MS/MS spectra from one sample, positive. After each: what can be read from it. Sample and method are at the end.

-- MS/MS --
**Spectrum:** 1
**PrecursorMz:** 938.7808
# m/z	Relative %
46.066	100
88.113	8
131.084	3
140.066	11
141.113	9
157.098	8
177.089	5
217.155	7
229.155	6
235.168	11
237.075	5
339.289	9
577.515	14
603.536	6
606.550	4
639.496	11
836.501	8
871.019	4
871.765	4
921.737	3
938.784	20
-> Fragments with one fitting formula: 88.113 C5H14N+, 46.066 C2H8N+.

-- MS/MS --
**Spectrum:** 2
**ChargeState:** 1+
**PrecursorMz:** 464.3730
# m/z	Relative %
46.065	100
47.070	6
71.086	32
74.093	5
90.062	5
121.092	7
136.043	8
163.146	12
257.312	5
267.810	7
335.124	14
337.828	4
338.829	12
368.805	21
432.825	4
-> Tentative composition C28H50NO4+. Confidence 0.71.
Annotated peaks: 46.065 = C2H8N+; 71.086 = C5H11+

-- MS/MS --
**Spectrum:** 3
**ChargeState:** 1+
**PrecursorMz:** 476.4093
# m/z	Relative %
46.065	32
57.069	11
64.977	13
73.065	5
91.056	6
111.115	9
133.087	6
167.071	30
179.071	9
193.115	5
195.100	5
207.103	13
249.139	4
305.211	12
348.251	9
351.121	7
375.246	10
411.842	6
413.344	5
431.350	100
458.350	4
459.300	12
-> Tentative composition C30H54NO3+. Confidence 0.70.
Annotated peaks: 46.065 = C2H8N+; 57.069 = C4H9+; 73.065 = C4H9O+; 167.071 = C9H11O3+; 179.071 = C10H11O3+; 195.100 = C11H15O3+; 305.211 = C19H29O3+; 348.251 = C21H34NO3+; 431.350 = C28H47O3+

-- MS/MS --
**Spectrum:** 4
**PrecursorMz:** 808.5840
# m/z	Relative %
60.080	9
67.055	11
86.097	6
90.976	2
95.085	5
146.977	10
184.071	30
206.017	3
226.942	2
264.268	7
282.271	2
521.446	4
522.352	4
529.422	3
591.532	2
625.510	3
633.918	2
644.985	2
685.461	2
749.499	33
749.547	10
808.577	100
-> Tentative composition C46H83NO8P+.

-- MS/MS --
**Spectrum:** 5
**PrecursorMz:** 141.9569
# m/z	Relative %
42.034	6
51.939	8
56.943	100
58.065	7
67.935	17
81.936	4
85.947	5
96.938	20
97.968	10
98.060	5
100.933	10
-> Reads as inorganic or metal-containing ion. Confidence 0.80.

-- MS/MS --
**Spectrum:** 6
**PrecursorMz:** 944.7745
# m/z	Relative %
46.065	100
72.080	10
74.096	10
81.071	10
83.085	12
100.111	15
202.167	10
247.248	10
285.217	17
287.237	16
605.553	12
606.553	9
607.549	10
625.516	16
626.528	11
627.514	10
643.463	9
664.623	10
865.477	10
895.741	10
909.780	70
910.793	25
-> Fragments with one fitting formula: 100.111 C6H14N+, 83.085 C6H11+, 81.071 C6H9+, 74.096 C4H12N+, 72.080 C4H10N+, 46.065 C2H8N+.

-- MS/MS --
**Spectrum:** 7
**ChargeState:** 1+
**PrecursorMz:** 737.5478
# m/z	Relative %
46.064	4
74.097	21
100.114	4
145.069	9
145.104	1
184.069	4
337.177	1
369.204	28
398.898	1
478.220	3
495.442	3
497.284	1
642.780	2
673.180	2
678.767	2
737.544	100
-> Fragments with one fitting formula: 74.097 C4H12N+, 46.064 C2H8N+.

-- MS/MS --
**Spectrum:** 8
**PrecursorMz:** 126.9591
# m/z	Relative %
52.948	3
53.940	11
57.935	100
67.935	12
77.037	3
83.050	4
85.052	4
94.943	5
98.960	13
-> Reads as inorganic or metal-containing ion. Confidence 0.80.

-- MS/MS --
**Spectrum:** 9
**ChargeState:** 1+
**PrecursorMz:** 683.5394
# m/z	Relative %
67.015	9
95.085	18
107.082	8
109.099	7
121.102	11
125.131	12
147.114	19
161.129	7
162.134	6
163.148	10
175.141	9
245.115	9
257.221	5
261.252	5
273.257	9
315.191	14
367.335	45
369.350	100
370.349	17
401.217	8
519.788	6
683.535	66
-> Fragments with one fitting formula: 163.148 C12H19+, 125.131 C9H17+, 121.102 C9H13+.

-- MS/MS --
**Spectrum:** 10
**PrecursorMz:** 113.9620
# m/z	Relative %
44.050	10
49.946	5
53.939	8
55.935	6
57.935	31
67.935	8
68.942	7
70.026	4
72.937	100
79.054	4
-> Reads as inorganic or metal-containing ion. Confidence 0.80.

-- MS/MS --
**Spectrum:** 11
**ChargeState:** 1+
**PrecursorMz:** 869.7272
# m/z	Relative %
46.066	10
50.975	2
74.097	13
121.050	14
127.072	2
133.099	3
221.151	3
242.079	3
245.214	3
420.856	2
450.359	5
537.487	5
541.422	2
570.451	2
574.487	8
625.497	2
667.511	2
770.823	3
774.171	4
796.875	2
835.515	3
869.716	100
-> Fragments with one fitting formula: 74.097 C4H12N+, 46.066 C2H8N+.

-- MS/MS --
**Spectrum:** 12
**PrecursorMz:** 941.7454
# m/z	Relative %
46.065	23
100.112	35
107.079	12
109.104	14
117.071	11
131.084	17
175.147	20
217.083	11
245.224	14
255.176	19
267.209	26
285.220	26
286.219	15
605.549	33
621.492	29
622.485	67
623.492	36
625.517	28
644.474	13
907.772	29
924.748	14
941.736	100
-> Fragments with one fitting formula: 100.112 C6H14N+, 46.065 C2H8N+.

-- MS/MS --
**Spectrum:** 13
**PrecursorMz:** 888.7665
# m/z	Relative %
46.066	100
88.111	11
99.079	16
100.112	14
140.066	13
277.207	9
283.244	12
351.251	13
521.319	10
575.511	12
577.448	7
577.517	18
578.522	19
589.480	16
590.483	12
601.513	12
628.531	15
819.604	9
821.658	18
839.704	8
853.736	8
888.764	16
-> Fragments with one fitting formula: 100.112 C6H14N+, 88.111 C5H14N+, 46.066 C2H8N+.

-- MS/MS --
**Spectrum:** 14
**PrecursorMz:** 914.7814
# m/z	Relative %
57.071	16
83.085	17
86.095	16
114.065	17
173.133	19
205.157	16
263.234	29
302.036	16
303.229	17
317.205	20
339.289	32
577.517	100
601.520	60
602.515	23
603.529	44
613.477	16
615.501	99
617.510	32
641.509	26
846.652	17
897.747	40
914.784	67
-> Fragments with one fitting formula: 114.065 C4H8N3O+, 86.095 C5H12N+, 83.085 C6H11+. Commonly read as 86.095 (leucine or isoleucine immonium), though other structures fit.

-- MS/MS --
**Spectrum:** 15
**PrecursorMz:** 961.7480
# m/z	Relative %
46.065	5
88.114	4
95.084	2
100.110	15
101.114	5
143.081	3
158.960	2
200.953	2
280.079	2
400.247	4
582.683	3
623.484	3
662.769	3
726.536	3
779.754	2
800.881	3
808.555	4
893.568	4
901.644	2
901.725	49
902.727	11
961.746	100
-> Mass differences fit C2H4O2 to 901.725. Fragments with one fitting formula: 46.065 C2H8N+.

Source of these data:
Source: Homo sapiens
Mass spectrometer: 6545 Q-TOF LC/MS
Data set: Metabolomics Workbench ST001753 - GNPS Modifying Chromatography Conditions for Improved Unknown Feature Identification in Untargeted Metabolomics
